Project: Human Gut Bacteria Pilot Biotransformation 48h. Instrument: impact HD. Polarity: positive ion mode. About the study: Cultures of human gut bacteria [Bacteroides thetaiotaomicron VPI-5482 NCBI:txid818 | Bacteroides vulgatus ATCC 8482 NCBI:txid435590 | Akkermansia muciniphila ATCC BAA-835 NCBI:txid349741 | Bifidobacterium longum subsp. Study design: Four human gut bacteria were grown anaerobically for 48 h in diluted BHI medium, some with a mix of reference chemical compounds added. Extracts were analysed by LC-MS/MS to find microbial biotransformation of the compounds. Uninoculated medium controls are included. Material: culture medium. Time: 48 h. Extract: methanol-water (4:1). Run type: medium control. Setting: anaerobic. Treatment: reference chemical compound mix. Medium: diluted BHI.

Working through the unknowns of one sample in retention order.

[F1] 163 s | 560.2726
strong (>30%): 169.0974 [C8H13N2O2+] 245.1147 [C10H17N2O5+]
medium (5-30%): 70.0665 [C4H8N+] 120.0813 [C8H10N+] 129.1025 141.1028 [C7H13N2O+] 143.1187 [C7H15N2O+] 246.1172 316.1663 [C17H22N3O3+] 401.2043 [C17H29N4O7+ (loss of C10H9NO)]
Assignment: Likely CC(N)C(=O)N1CCCC1C(=O)NC(Cc1ccccc1)C(=O)N1CCCC1C(=O)NC(CCC(=O)O)C(=O)O or a close isomer (C27H37N5O8, [M+H]+). Class: Polypeptides.
Possible structures for C27H37N5O8 [M+H]+ (probability): 0.71 CC(N)C(=O)N1CCCC1C(=O)NC(Cc1ccccc1)C(=O)N1CCCC1C(=O)NC(CCC(=O)O)C(=O)O; 0.29 none of these

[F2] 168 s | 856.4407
strong (>30%): 284.1246 397.2089 643.3303 644.3335
medium (5-30%): 229.1556 [C11H21N2O3+] 369.2133 [C16H33O9+] 398.2112 496.2777 625.3137 856.4413 [C37H62N9O14+ precursor]
Assignment: Ion C37H62N9O14+, likely [M+H]+ of C37H61N9O14; structure open. Class: Carboxylic acids and derivatives.
Possible structures for C37H61N9O14 [M+H]+ (probability): 0.07 CCC(C)C(NC(=O)C(CCC(=O)O)NC(=O)CNC(=O)C1CCCN1C(=O)C(NC(=O)C(N)CC(N)=O)C(C)C)C(=O)NC(C(=O)NC(CCC(=O)O)C(=O)O)C(C)C (in silico); 0.04 CC(C)CC(NC(=O)C(CCC(=O)O)NC(=O)CNC(=O)C1CCCN1C(=O)C(NC(=O)C(N)CC(N)=O)C(C)C)C(=O)NC(C(=O)NC(CCC(=O)O)C(=O)O)C(C)C (in silico); 0.89 none of these

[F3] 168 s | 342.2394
strong (>30%): 70.0664 [C4H8N+] 86.0974 [C5H12N+] 183.1498 [C10H19N2O+ (loss of C7H13NO3)] 229.1557 [C11H21N2O3+ (loss of C6H11NO)]
medium (5-30%): 110.0712 [C5H8N3+] 129.1023 132.1026 [C6H14NO2+] 185.1656 [C10H21N2O+ (loss of C7H11NO3)] 199.1819 [C11H23N2O+ (loss of C6H9NO3)] 245.1874 [C12H25N2O3+ (loss of C5H7NO)]
Assignment: Likely diprotin A, CCC(C)C(N)C(=O)N1CCCC1C(=O)NC(C(=O)O)C(C)CC or a close isomer (C17H31N3O4, [M+H]+). This scan alone may not settle the call.

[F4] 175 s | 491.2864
strong (>30%): 136.0763 [C8H10NO+] 229.1558 [C11H21N2O3+]
medium (5-30%): 70.0666 120.0817 [C8H10N+] 183.1503 [C10H19N2O+] 199.1087 [C9H15N2O3+] 227.1041 [C10H15N2O4+] 230.1588 235.1453 [C13H19N2O2+] 344.1830 [C15H26N3O6+ (loss of C10H13N)]
Assignment: Ion C25H39N4O6+, likely [M+H]+ of C25H38N4O6; structure open.
Possible structures for C25H38N4O6 [M+H]+ (probability): 0.10 tyrosyl-l-valyl-l-prolyl-l-leucine, CC(C)CC(NC(=O)C1CCCN1C(=O)C(NC(=O)C(N)Cc1ccc(O)cc1)C(C)C)C(=O)O; 0.90 none of these

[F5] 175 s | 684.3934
strong (>30%): 197.1300 [C10H17N2O2+] 230.1143 [C9H16N3O4+] 243.1353 356.2190 [C17H30N3O5+]
medium (5-30%): 215.1400 [C10H19N2O3+] 227.1038 [C10H15N2O4+] 229.1568 [C11H21N2O3+] 231.0988 [C9H15N2O5+] 312.1932 459.2456
Assignment: Ion C31H54N7O10+, likely [M+H]+ of C31H53N7O10; structure open. This scan alone may not settle the call.

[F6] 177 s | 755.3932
strong (>30%): 229.1559 [C11H21N2O3+] 230.1145 [C9H16N3O4+]
medium (5-30%): 212.1039 [C9H14N3O3+] 226.1200 [C10H16N3O3+] 244.1304 [C10H18N3O4+] 245.1160 [C11H13N6O+] 440.2516 468.2462 581.3314 680.3977
Assignment: Tentative composition C33H55N8O12+. This scan alone may not settle the call.

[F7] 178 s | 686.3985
strong (>30%): 686.3986 [C33H52N9O7+ precursor]
medium (5-30%): 229.1556 [C11H21N2O3+] 428.2148 573.3147 [C27H41N8O6+ (loss of C6H11NO)] 669.3723 [C33H49N8O7+ (loss of NH3)] 670.3757
weak (<5%): 169.1089 [C7H13N4O+] 197.1044 [C8H13N4O2+] 331.1627 413.2302
Assignment: [M+H]+ of C33H51N9O7; a weak lead is CCC(C)C(NC(=O)C1CCCN1C(=O)C(Cc1ccccc1)NC(=O)C1CCCN1C(=O)CNC(=O)C(N)CCCNC(=N)N)C(=O)O or something close to it. Class: Polypeptides.
Possible structures for C33H51N9O7 [M+H]+ (probability): 0.60 CCC(C)C(NC(=O)C1CCCN1C(=O)C(Cc1ccccc1)NC(=O)C1CCCN1C(=O)CNC(=O)C(N)CCCNC(=N)N)C(=O)O; 0.03 CC(C)CC(NC(=O)C1CCCN1C(=O)C(Cc1ccccc1)NC(=O)C1CCCN1C(=O)CNC(=O)C(N)CCCNC(=N)N)C(=O)O (in silico); 0.37 none of these

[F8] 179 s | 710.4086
strong (>30%): 215.1398 [C10H19N2O3+] 272.1613 [C12H22N3O4+] 280.1664 [C14H22N3O3+] 286.1765 326.1716 385.2451 439.2550 496.2774 710.4089 [C33H56N7O10+ precursor]
medium (5-30%): 393.2506
Assignment: [M+H]+ of C33H55N7O10; a weak lead is CC(C)CC(NC(=O)C(NC(=O)C1CCCN1C(=O)C(N)CCC(=O)O)C(C)C)C(=O)NCC(=O)N1CCCC1C(=O)NC(C(=O)O)C(C)C or something close to it.
Possible structures for C33H55N7O10 [M+H]+ (probability): 0.35 CC(C)CC(NC(=O)C(NC(=O)C1CCCN1C(=O)C(N)CCC(=O)O)C(C)C)C(=O)NCC(=O)N1CCCC1C(=O)NC(C(=O)O)C(C)C; 0.65 none of these

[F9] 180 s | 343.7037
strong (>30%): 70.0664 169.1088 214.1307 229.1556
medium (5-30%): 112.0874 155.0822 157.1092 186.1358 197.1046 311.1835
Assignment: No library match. No formula scored well. Fragments with one fitting formula: 112.0874 C5H10N3+, 70.0664 C4H8N+. Often a marker: 70.0664 (proline immonium); isomers are possible.

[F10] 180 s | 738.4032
strong (>30%): 183.1497 [C10H19N2O+] 211.1451 [C11H19N2O2+] 293.1620 326.2085 [C16H28N3O4+] 349.1881 377.1825 395.1937 618.3618 702.3825 [C34H52N7O9+ (loss of 2 H2O)] 738.4030 [C34H56N7O11+ precursor]
Assignment: Ion C34H56N7O11+, likely [M+H]+ of C34H55N7O11; structure open.

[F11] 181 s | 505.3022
strong (>30%): 136.0764 [C8H10NO+] 229.1556 [C11H21N2O3+]
medium (5-30%): 70.0664 [C4H8N+] 86.0976 [C5H12N+] 183.1504 [C10H19N2O+] 230.1586 249.1608 [C14H21N2O2+]
Assignment: [M+H]+ of C26H40N4O6; a weak lead is CCC(C)C(NC(=O)C1CCCN1C(=O)C(NC(=O)C(N)Cc1ccc(O)cc1)C(C)CC)C(=O)O or something close to it.

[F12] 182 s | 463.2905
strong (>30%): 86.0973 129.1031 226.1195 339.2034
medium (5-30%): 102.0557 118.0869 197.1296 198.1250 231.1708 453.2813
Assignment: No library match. No formula scored well. Fragments with one fitting formula: 118.0869 C5H12NO2+, 102.0557 C4H8NO2+, 86.0973 C5H12N+. Often a marker: 86.0973 (leucine or isoleucine immonium); isomers are possible.

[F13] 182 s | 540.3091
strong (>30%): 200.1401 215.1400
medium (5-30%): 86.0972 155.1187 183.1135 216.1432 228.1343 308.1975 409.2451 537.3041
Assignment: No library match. No formula scored well. Fragments with one fitting formula: 155.1187 C8H15N2O+, 86.0972 C5H12N+.

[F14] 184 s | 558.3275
strong (>30%): 263.1401 [C14H19N2O3+] 360.1930 [C19H26N3O4+ (loss of C10H18N2O2)]
medium (5-30%): 70.0663 [C4H8N+] 136.0766 [C8H10NO+] 171.1500 [C9H19N2O+] 217.1346 [C13H17N2O+] 244.1666 [C11H22N3O3+] 264.1432 337.2246 [C17H29N4O3+] 361.1965
Assignment: Likely CC(C)C(N)C(=O)NC(C(=O)N1CCCC1C(=O)N1CCCC1C(=O)NC(Cc1ccccc1)C(=O)O)C(C)C or a close isomer (C29H43N5O6, [M+H]+). Class: Polypeptides.
Possible structures for C29H43N5O6 [M+H]+ (probability): 0.77 CC(C)C(N)C(=O)NC(C(=O)N1CCCC1C(=O)N1CCCC1C(=O)NC(Cc1ccccc1)C(=O)O)C(C)C; 0.23 none of these

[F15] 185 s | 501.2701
strong (>30%): 70.0658 [C4H8N+] 136.0761 [C8H10NO+] 155.0826 [C7H11N2O2+] 169.1341 [C9H17N2O+] 173.1296 [C8H17N2O2+] 197.1286 [C10H17N2O2+] 215.1397 [C10H19N2O3+] 229.1555 [C11H21N2O3+] 230.1148 [C9H16N3O4+] 292.1305 [C14H18N3O4+]
Assignment: Ion C21H37N6O8+, likely [M+H]+ of C21H36N6O8; structure open. This scan alone may not settle the call.

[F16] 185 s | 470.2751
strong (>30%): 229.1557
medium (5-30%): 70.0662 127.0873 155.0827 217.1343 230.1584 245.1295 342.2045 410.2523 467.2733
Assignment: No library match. No formula scored well. Fragments with one fitting formula: 155.0827 C7H11N2O2+, 127.0873 C6H11N2O+, 70.0662 C4H8N+. Often a marker: 70.0662 (proline immonium); isomers are possible.

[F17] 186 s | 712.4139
strong (>30%): 712.4148 [C35H54N9O7+ precursor]
medium (5-30%): 229.1554 [C11H21N2O3+] 326.2083 [C16H28N3O4+] 439.2462 599.3306 [C29H43N8O6+ (loss of C6H11NO)]
weak (<5%): 183.1245 [C8H15N4O+] 223.1198 244.1298 [C10H18N3O4+] 269.1506 [C13H21N2O4+] 320.1727
Assignment: Tentative composition C35H54N9O7+.

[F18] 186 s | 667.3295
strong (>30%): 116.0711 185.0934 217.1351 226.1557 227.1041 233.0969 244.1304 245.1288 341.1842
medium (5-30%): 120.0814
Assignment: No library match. No formula scored well. Fragments with one fitting formula: 120.0814 C8H10N+, 116.0711 C5H10NO2+. Often a marker: 120.0814 (phenylalanine immonium); isomers are possible.

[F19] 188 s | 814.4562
strong (>30%): 244.1304 [C10H18N3O4+]
medium (5-30%): 197.1300 [C10H17N2O2+] 245.1327 255.1707 311.1976 [C16H27N2O4+] 352.2239 436.2456 [C22H34N3O6+] 440.2516 441.2549 451.2933
Assignment: Ion C37H64N7O13+, likely [M+H]+ of C37H63N7O13; structure open.

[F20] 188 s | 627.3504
strong (>30%): 217.1342 [C13H17N2O+] 229.1560 [C11H21N2O3+] 286.1771 [C13H24N3O4+] 383.2308 [C18H31N4O5+]
medium (5-30%): 155.0831 [C7H11N2O2+] 230.1143 [C9H16N3O4+] 245.1290 [C14H17N2O2+] 302.1717 [C13H24N3O5+] 384.2335 627.3508 [C32H47N6O7+ precursor]
Assignment: [M+H]+ of C32H46N6O7; a weak lead is Isoleucine, L-prolyl-phenylalanyl-prolylglycyl-prolyl-, CCC(C)C(NC(=O)C1CCCN1C(=O)CNC(=O)C1CCCN1C(=O)C(Cc1ccccc1)NC(=O)C1CCCN1)C(=O)O or something close to it. Class: Polypeptides.
Possible structures for C32H46N6O7 [M+H]+ (probability): 0.69 Isoleucine, L-prolyl-phenylalanyl-prolylglycyl-prolyl-, CCC(C)C(NC(=O)C1CCCN1C(=O)CNC(=O)C1CCCN1C(=O)C(Cc1ccccc1)NC(=O)C1CCCN1)C(=O)O; 0.03 CC(C)CC(NC(=O)C1CCCN1C(=O)CNC(=O)C1CCCN1C(=O)C(Cc1ccccc1)NC(=O)C1CCCN1)C(=O)O (in silico); 0.28 none of these

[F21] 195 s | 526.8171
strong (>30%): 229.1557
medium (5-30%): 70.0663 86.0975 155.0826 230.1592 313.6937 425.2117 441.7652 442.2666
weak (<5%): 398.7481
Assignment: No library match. No formula scored well. Fragments with one fitting formula: 155.0826 C7H11N2O2+, 86.0975 C5H12N+, 70.0663 C4H8N+.

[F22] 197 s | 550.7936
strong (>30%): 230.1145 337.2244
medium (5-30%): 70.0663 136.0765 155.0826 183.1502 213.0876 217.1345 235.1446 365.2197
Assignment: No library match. No formula scored well. Fragments with one fitting formula: 155.0826 C7H11N2O2+, 136.0765 C8H10NO+, 70.0663 C4H8N+. Often a marker: 136.0765 (tyrosine immonium), 70.0663 (proline immonium); isomers are possible.

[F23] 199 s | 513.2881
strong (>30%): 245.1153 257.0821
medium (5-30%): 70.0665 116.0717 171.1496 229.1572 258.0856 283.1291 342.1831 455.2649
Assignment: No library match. No formula scored well. Fragments with one fitting formula: 116.0717 C5H10NO2+.

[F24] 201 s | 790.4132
strong (>30%): 229.1556 [C11H21N2O3+] 383.2295 790.4140 [C41H56N7O9+ precursor]
medium (5-30%): 155.0817 [C7H11N2O2+] 233.1283 261.1246 [C14H17N2O3+] 286.1775 [C13H24N3O4+] 384.2327 408.1931 [C23H26N3O4+] 530.2960 [C22H40N7O8+]
Assignment: Likely CCC(C)C(NC(=O)C1CCCN1C(=O)CNC(=O)C1CCCN1C(=O)C(Cc1ccccc1)NC(=O)C1CCCN1C(=O)C(N)Cc1ccc(O)cc1)C(=O)O or a close isomer (C41H55N7O9, [M+H]+).
Possible structures for C41H55N7O9 [M+H]+ (probability): 0.72 CCC(C)C(NC(=O)C1CCCN1C(=O)CNC(=O)C1CCCN1C(=O)C(Cc1ccccc1)NC(=O)C1CCCN1C(=O)C(N)Cc1ccc(O)cc1)C(=O)O; 0.28 none of these

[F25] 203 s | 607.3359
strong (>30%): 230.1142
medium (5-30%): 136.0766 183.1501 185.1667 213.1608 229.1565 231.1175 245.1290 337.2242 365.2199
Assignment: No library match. No formula scored well. Fragments with one fitting formula: 136.0766 C8H10NO+.

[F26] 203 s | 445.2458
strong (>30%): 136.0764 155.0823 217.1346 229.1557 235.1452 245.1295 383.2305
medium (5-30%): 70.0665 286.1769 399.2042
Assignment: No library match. Tentative formulas, best first: C23H33N4O5+ 0.21. Losses from the precursor: C2H6O to 399.2042. Fragments with one fitting formula: 136.0764 C8H10NO+. Often a marker: 136.0764 (tyrosine immonium); isomers are possible.

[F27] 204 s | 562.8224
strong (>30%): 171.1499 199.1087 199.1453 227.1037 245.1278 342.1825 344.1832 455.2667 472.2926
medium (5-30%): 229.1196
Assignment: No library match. No formula scored well.

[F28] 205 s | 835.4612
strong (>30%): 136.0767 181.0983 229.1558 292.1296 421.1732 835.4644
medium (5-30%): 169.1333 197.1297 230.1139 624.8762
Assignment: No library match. No formula scored well. Fragments with one fitting formula: 136.0767 C8H10NO+. Often a marker: 136.0767 (tyrosine immonium); isomers are possible.

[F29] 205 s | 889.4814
strong (>30%): 383.2297 627.3506
medium (5-30%): 217.1346 [C13H17N2O+] 229.1556 [C11H21N2O3+] 245.1292 [C14H17N2O2+] 263.1397 [C14H19N2O3+] 286.1773 [C13H24N3O4+] 384.2329 628.3534 889.4812 [C46H65N8O10+ precursor]
Assignment: [M+H]+ of C46H64N8O10; a weak lead is CCC(C)C(NC(=O)C1CCCN1C(=O)CNC(=O)C1CCCN1C(=O)C(Cc1ccccc1)NC(=O)C1CCCN1C(=O)C(Cc1ccc(O)cc1)NC(=O)C(N)C(C)C)C(=O)O or something close to it. Class: Carboxylic acids and derivatives.
Possible structures for C46H64N8O10 [M+H]+ (probability): 0.38 CCC(C)C(NC(=O)C1CCCN1C(=O)CNC(=O)C1CCCN1C(=O)C(Cc1ccccc1)NC(=O)C1CCCN1C(=O)C(Cc1ccc(O)cc1)NC(=O)C(N)C(C)C)C(=O)O; 0.62 none of these

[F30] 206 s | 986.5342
strong (>30%): 365.2195 480.2831 724.4038 986.5344 [C51H72N9O11+ precursor]
medium (5-30%): 337.2249 366.2227 481.2855 609.3389 725.4072 871.4719 [C46H63N8O9+ (loss of C5H9NO2)]
Assignment: [M+H]+ of C51H71N9O11; a weak lead is CCC(C)C(NC(=O)C1CCCN1C(=O)CNC(=O)C1CCCN1C(=O)C(Cc1ccccc1)NC(=O)C1CCCN1C(=O)C(Cc1ccc(O)cc1)NC(=O)C(N)C(C)C)C(=O)N1CCCC1C(=O)O or something close to it. Class: Carboxylic acids and derivatives.
Possible structures for C51H71N9O11 [M+H]+ (probability): 0.53 CCC(C)C(NC(=O)C1CCCN1C(=O)CNC(=O)C1CCCN1C(=O)C(Cc1ccccc1)NC(=O)C1CCCN1C(=O)C(Cc1ccc(O)cc1)NC(=O)C(N)C(C)C)C(=O)N1CCCC1C(=O)O; 0.03 CC(C)CC(NC(=O)C1CCCN1C(=O)CNC(=O)C1CCCN1C(=O)C(Cc1ccccc1)NC(=O)C1CCCN1C(=O)C(Cc1ccc(O)cc1)NC(=O)C(N)C(C)C)C(=O)N1CCCC1C(=O)O (in silico); 0.44 none of these

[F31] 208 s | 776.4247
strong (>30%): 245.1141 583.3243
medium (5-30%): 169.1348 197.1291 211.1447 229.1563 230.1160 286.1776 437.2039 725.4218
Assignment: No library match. No formula scored well. Fragments with one fitting formula: 169.1348 C9H17N2O+.

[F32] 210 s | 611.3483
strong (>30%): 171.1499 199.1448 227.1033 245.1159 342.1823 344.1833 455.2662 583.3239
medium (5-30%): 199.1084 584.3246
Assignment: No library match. No formula scored well.

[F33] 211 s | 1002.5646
strong (>30%): 383.2297 627.3500
medium (5-30%): 213.1603 [C11H21N2O2+] 229.1554 [C11H21N2O3+] 286.1765 376.2235 384.2333 628.3527 790.4133 [C36H56N9O11+] 1002.5659 [C52H76N9O11+ precursor]
Assignment: Ion C52H76N9O11+, likely [M+H]+ of C52H75N9O11; structure open.

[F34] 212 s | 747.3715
strong (>30%): 169.1343 [C9H17N2O+] 229.1554 [C11H21N2O3+] 338.1356 [C15H20N3O6+] 409.2087 [C19H29N4O6+] 437.2036
medium (5-30%): 70.0663 [C4H8N+] 197.1291 [C10H17N2O2+] 230.1581 233.1293 [C13H17N2O2+] 438.2068
Assignment: Ion C39H51N6O9+, likely [M+H]+ of C39H50N6O9; structure open. Class: Polypeptides. This scan alone may not settle the call.
